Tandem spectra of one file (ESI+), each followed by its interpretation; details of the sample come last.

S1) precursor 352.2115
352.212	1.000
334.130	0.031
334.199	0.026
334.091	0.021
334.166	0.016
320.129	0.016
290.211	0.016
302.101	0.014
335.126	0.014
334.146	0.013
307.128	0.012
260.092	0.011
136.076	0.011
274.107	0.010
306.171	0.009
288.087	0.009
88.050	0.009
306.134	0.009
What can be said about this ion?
Tentative composition C19H30NO5+. This ion alone may not settle the call. It comes off at 7.8 min.

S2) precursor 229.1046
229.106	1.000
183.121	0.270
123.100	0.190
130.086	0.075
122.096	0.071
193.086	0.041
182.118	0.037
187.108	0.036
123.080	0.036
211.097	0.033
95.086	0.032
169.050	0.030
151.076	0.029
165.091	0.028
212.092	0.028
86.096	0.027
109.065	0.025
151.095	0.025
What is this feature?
Tentative composition C9H18NaO5+. This spectrum alone may not be enough to confirm it. It comes off at 7.8 min.

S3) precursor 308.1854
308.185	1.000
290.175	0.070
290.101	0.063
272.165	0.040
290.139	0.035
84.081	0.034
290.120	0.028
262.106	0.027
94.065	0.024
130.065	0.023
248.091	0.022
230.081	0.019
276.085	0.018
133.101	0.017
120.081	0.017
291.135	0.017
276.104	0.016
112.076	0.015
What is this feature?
Tentative composition C17H26NO4+. It comes off at 7.8 min.

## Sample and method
Listed for the study as a whole: Synechococcus, environmental samples
MS platform: Q Exactive HF
Preparation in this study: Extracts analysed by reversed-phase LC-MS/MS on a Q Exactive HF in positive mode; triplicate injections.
Method: positive mode LC-MS/MS, Q Exactive HF
Dataset: DOM Interlab-LCMS 2021 - Lab24
